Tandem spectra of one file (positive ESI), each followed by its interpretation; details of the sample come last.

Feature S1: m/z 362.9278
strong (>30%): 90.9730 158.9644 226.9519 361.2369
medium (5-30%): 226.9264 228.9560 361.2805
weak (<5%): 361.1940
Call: Likely inorganic or metal-containing ion. tR 876 s.

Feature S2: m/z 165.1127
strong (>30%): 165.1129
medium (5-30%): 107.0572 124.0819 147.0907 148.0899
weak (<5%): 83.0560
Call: The ion is C8H13N4+. A better scan would help confirm this. tR 875 s.

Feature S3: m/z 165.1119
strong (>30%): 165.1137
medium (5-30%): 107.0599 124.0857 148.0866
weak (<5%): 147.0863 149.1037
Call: Best ion formula, uncertain: C8H13N4+. A better scan would help confirm this. tR 874 s.
Peak formulas, by exact mass: 107.0599 C6H7N2+; 124.0857 C6H10N3+; 148.0866 C8H10N3+; 165.1137 C8H13N4+ precursor

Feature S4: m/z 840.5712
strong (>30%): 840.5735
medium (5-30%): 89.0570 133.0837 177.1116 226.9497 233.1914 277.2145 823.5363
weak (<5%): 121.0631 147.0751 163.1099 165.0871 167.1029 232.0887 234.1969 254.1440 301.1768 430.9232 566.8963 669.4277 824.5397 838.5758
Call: The ion is C42H82NO15+. A better scan would help confirm this. tR 873 s.

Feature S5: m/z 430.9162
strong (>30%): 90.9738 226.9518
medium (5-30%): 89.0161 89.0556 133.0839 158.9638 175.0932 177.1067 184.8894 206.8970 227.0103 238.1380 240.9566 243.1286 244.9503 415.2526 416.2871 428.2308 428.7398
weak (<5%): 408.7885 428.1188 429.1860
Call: Likely inorganic or metal-containing ion. A better scan would help confirm this. tR 873 s.

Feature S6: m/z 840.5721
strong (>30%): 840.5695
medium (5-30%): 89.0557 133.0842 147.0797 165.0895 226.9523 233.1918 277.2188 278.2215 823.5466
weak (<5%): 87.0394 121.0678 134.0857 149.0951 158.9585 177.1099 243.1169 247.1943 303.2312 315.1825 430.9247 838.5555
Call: The ion is C42H82NO15+. A better scan would help confirm this. tR 874 s.

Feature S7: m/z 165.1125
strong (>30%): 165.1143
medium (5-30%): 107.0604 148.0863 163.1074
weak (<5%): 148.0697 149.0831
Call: Likely formula C8H12N4 ([M+H]+, ion C8H13N4+). tR 873 s.
Peak formulas, by exact mass: 107.0604 C6H7N2+; 148.0863 C8H10N3+; 149.0831 C7H9N4+
Candidates for C8H12N4 [M+H]+, with the chance of each: N'-(4-hydrazinylphenyl)ethanimidamide, CC(N)=Nc1ccc(NN)cc1 (26%); 3-ethanimidoyl-5-methylpyridine-2,6-diamine, CC(=N)c1cc(C)c(N)nc1N (5%); none of these (69%)

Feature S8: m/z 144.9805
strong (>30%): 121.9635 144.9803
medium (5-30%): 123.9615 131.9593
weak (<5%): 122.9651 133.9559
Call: Likely inorganic or metal-containing ion. A better scan would help confirm this. tR 874 s.

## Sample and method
Source: Citrus sinensis
Instrument: maXis 4G
Study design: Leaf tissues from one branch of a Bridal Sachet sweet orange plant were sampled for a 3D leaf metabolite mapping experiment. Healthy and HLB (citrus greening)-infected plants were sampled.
Material: leaf
Extract: ethanol (100%)
Title: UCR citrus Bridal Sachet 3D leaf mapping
